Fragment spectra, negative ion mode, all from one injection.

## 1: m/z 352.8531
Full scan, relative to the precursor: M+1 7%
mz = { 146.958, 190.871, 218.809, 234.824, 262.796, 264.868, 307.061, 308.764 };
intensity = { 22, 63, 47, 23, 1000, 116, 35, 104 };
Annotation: Reads as inorganic or metal-containing ion. Confidence 0.65. RT = 5.8 min Collision energy 35.

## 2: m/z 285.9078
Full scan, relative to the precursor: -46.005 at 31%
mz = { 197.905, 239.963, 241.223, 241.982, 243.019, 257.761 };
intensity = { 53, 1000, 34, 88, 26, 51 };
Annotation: Reads as inorganic or metal-containing ion. Confidence 0.65. RT = 6.0 min Collision energy 35.

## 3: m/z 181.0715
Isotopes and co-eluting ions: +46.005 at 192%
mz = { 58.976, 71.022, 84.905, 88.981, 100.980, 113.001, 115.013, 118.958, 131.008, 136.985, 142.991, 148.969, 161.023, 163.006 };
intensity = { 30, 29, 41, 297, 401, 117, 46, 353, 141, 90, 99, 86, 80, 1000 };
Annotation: Best ion formula, uncertain: C6H13O6-. A better scan would help confirm this. Much of the strong signal is not assigned to this ion. RT = 6.0 min Collision energy 35.

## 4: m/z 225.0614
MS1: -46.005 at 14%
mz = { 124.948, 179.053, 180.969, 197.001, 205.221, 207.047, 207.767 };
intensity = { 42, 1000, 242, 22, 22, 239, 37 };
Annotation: Best ion formula, uncertain: C7H13O8-. RT = 6.2 min Collision energy 35.

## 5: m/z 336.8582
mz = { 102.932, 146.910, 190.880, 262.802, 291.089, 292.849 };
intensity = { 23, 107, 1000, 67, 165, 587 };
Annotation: Reads as inorganic or metal-containing ion. Confidence 0.65. RT = 5.9 min Collision energy 35.

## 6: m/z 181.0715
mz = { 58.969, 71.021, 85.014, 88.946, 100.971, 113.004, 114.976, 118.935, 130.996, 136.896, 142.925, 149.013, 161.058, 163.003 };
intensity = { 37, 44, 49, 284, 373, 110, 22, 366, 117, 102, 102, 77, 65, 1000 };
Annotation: Best ion formula, uncertain: C6H13O6-. Much of the strong signal is not assigned to this ion. The spectrum may be mixed. RT = 6.1 min Collision energy 35.

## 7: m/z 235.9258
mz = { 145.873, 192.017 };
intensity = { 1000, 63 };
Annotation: Reads as inorganic or metal-containing ion. Confidence 0.65. RT = 6.2 min Collision energy 35.

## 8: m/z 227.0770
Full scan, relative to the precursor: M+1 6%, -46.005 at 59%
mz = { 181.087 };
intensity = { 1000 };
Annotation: Best ion formula, uncertain: C7H15O8-. A better scan would help confirm this. Much of the strong signal is not assigned to this ion. RT = 6.1 min Collision energy 35.

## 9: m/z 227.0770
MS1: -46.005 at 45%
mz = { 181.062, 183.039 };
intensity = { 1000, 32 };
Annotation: Best ion formula, uncertain: C7H15O8-. A better scan would help confirm this. Much of the strong signal is not assigned to this ion. RT = 6.1 min Collision energy 35.

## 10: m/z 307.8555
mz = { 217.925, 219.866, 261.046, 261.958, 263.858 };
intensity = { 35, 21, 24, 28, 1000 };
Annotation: Best ion formula, uncertain: C7H4Br2NO3-. A better scan would help confirm this. Much of the strong signal is not assigned to this ion. RT = 6.1 min Collision energy 35.

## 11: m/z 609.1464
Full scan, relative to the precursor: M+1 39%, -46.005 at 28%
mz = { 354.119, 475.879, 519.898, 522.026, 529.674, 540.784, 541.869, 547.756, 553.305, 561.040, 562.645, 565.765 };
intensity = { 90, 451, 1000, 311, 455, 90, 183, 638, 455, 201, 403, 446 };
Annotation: Ion formula C27H29O16-; adduct and structure open. A better scan would help confirm this. Much of the strong signal is not assigned to this ion. RT = 5.9 min Collision energy 35.

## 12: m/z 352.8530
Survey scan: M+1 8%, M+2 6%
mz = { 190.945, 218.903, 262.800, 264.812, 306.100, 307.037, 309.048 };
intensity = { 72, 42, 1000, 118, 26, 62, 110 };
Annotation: Reads as inorganic or metal-containing ion. Confidence 0.65. RT = 6.1 min Collision energy 35.

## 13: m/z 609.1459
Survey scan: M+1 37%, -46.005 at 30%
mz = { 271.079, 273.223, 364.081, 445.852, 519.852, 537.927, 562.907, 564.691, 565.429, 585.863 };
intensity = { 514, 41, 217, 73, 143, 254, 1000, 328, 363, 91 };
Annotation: Ion formula C27H29O16-; adduct and structure open. Much of the strong signal is not assigned to this ion. RT = 5.9 min Collision energy 35.

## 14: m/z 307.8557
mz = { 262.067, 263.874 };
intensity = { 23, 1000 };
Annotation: Reads as inorganic or metal-containing ion. Confidence 0.65. RT = 6.1 min Collision energy 35.

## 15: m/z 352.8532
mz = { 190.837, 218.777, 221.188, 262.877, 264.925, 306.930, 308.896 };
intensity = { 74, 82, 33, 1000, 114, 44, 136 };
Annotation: Reads as inorganic or metal-containing ion. Confidence 0.65. RT = 6.2 min Collision energy 35.

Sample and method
Listed for the study as a whole: Petroselinum crispum, blank sample
Acquired on: LTQ-FT (Thermo Fisher Scientific)
Sample: cultivar: Paramount; treatment: cultivation shelf grown, 34S labeled; organism: Petroselinum crispum; tissue: root
Data set: LC-MS analysis of parsley
